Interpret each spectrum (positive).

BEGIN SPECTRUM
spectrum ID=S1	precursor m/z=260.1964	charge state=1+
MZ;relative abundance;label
72.0810;123;C4H10N+ (loss of C8H16N2O3)
84.0445;63;C4H6NO+ (loss of C8H20N2O2)
84.0808;999;C5H10N+ (loss of C7H16N2O3)
85.0841;71;
86.0964;667;C5H12N+ (loss of C7H14N2O3)
87.0996;34;
101.1073;51;C5H13N2+ (loss of C7H13NO3)
128.0278;49;
129.1023;332;C6H13N2O+ (loss of C6H13NO2)
130.0500;138;C5H8NO3+ (loss of C7H18N2)
130.0864;191;C6H12NO2+ (loss of C6H14N2O)
143.1180;106;C7H15N2O+ (loss of C5H11NO2)
147.0765;242;C5H11N2O3+ (loss of C7H15N)
147.1128;271;C6H15N2O2+ (loss of C6H11NO)
148.0606;54;
171.1127;40;
243.1708;82;C12H23N2O3+ (loss of NH3)
260.1973;209;C12H26N3O3+ (precursor)
END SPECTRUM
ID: Likely H-Lys-Leu-OH, CC(C)CC(NC(=O)C(N)CCCCN)C(=O)O or a close isomer (C12H25N3O3, [M+H]+). Class: Carboxylic acids and derivatives. Confidence 0.73. Elutes at 0.4 min.
Chance of each structure for C12H25N3O3 [M+H]+: Lysyl-Isoleucine, CCC(C)C(NC(=O)C(N)CCCCN)C(=O)O 0.09; isoleucyl-lysine, CCC(C)C(N)C(=O)NC(CCCCN)C(=O)O 0.05; H-Lys-Leu-OH, CC(C)CC(NC(=O)C(N)CCCCN)C(=O)O 0.05; 6-amino-2-(2-aminohexanoylamino)hexanoic acid, CCCCC(N)C(=O)NC(CCCCN)C(=O)O 0.03; other 0.78

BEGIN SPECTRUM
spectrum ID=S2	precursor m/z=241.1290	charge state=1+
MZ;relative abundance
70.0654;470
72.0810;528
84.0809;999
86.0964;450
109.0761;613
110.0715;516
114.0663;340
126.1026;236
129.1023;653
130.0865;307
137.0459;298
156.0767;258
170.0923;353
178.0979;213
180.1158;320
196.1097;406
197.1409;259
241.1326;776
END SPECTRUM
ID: Losses from the precursor: CO2 to 197.1409. By mass alone: 109.0761 C6H9N2+, 86.0964 C5H12N+, 84.0809 C5H10N+, 72.0810 C4H10N+, 70.0654 C4H8N+. Often a marker: 86.0964 (leucine or isoleucine immonium), 84.0809 (lysine or pipecolate immonium), 70.0654 (proline immonium); isomers are possible. Candidate ion formulas, none certain: C10H17N4O3+ 0.25. Elutes at 0.4 min.

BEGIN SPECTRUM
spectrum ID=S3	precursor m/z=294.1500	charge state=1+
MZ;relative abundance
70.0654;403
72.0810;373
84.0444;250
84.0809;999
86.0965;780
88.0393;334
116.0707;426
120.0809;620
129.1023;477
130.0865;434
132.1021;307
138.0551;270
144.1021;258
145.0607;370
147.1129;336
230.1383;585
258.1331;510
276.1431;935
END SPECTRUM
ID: By mass alone: 120.0809 C8H10N+, 116.0707 C5H10NO2+, 88.0393 C3H6NO2+, 86.0965 C5H12N+, 84.0809 C5H10N+, 84.0444 C4H6NO+, 72.0810 C4H10N+, 70.0654 C4H8N+. Often a marker: 120.0809 (phenylalanine immonium), 86.0965 (leucine or isoleucine immonium), 84.0809 (lysine or pipecolate immonium); isomers are possible. Elutes at 0.4 min.

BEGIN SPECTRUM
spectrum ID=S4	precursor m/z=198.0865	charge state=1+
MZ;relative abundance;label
70.0654;264;C4H8N+ (loss of C4H4N2O3)
72.0810;287;C4H10N+ (loss of C4H2N2O3)
73.0286;213;C3H5O2+ (loss of C5H7N3O)
84.0808;574;C5H10N+ (loss of C3H2N2O3)
85.0284;292;C4H5O2+ (loss of C4H7N3O)
86.0964;577;C5H12N+ (loss of C3N2O3)
109.0761;218;C6H9N2+ (loss of C2H3NO3)
110.0714;850;C5H8N3+ (loss of C3H4O3)
120.0809;235;
126.0551;227;C6H8NO2+ (loss of C2H4N2O)
129.1023;220;
136.0774;199;
138.0528;409;
152.0838;408;
153.0636;478;
156.0788;301;
181.0585;249;
198.0892;999;C8H12N3O3+ (precursor)
END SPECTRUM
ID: [M+H]+ of C8H11N3O3; a weak lead is N-Acetylhistidine, CC(=O)NC(Cc1cnc[nH]1)C(=O)O or something close to it. Confidence 0.58. Elutes at 0.4 min.
Chance of each structure for C8H11N3O3 [M+H]+: N-Acetylhistidine, CC(=O)NC(Cc1cnc[nH]1)C(=O)O 0.45; other 0.55

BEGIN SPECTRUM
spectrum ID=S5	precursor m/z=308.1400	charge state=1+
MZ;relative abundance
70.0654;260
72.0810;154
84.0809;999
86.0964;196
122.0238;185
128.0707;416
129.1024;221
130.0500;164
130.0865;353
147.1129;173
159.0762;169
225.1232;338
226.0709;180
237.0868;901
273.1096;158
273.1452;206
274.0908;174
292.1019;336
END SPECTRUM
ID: By mass alone: 130.0500 C5H8NO3+, 86.0964 C5H12N+, 84.0809 C5H10N+, 72.0810 C4H10N+, 70.0654 C4H8N+. Often a marker: 86.0964 (leucine or isoleucine immonium), 84.0809 (lysine or pipecolate immonium), 70.0654 (proline immonium); isomers are possible. Elutes at 0.4 min.

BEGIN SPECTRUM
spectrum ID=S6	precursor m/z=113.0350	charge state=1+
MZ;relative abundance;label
68.0497;27;
70.0290;304;C3H4NO+ (loss of HNCO)
70.0654;205;
72.0446;54;
72.0810;13;
72.9373;22;
84.0808;13;
86.0600;18;
88.9902;19;
90.9476;12;
95.0240;53;C4H3N2O+ (loss of H2O)
95.0603;105;
96.0079;205;C4H2NO2+ (loss of NH3)
97.0111;12;
100.0243;58;
102.0219;51;
107.0008;79;
113.0345;999;C4H5N2O2+ (precursor)
END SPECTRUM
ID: [M+H]+ of C4H4N2O2; best candidate, uncertain: Uracil, O=c1cc[nH]c(=O)[nH]1. Confidence 0.51. Elutes at 0.4 min.
Chance of each structure for C4H4N2O2 [M+H]+: Uracil, O=c1cc[nH]c(=O)[nH]1 0.51; 4-iminooxazin-3-one, N=c1cco[nH]c1=O 0.03; other 0.46

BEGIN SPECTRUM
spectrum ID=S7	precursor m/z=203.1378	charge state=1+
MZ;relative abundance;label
60.0448;102;C2H6NO+ (loss of C7H13NO2)
70.0654;126;C4H8N+ (loss of C5H11NO3)
72.0810;305;C4H10N+ (loss of C5H9NO3)
84.0445;190;C4H6NO+ (loss of C5H13NO2)
84.0808;435;C5H10N+ (loss of C4H9NO3)
86.0964;999;C5H12N+ (loss of C4H7NO3)
87.0997;70;
114.0663;140;
116.0707;151;C5H10NO2+ (loss of C4H9NO)
126.0551;198;C6H8NO2+ (loss of C3H11NO)
129.1023;204;C6H13N2O+ (loss of C3H6O2)
130.0864;213;C6H12NO2+ (loss of C3H7NO)
138.0551;371;
140.0708;83;C7H10NO2+ (loss of C2H9NO)
144.0657;170;C6H10NO3+ (loss of C3H9N)
147.1129;81;C6H15N2O2+ (loss of C3H4O)
158.0812;92;C7H12NO3+ (loss of C2H7N)
186.0753;113;
END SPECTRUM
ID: Likely formula C9H18N2O3 ([M+H]+, ion C9H19N2O3+). Confidence 0.86. Elutes at 0.4 min.

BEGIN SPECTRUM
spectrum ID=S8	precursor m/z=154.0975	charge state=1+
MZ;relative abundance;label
84.0808;39;
95.0603;999;C5H7N2+ from *CCc1c[nH]cn1
96.0635;69;
102.0219;31;
110.0714;425;C5H8N3+ (loss of C2H4O)
112.0870;302;C5H10N3+ (loss of C2H2O)
119.0190;41;
122.0713;39;
130.0169;48;
131.0192;69;
133.0597;30;
136.0871;216;C7H10N3+ (loss of H2O)
154.0975;353;C7H12N3O+ (precursor)
END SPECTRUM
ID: Likely N-Acetylhistamine, CC(=O)NCCc1c[nH]cn1 (C7H11N3O, [M+H]+). Confidence 0.71. Elutes at 0.4 min.
Chance of each structure for C7H11N3O [M+H]+: N-Acetylhistamine, CC(=O)NCCc1c[nH]cn1 0.71; other 0.29

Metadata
Source: Mus musculus
MS platform: Q Exactive
Sample metadata: health: healthy; genotype: Ldlr knockout; material: feces; time: age 10 weeks; treatment: air (control); method: RPLC positive mode Q Exactive; medium: high-fat diet
Title: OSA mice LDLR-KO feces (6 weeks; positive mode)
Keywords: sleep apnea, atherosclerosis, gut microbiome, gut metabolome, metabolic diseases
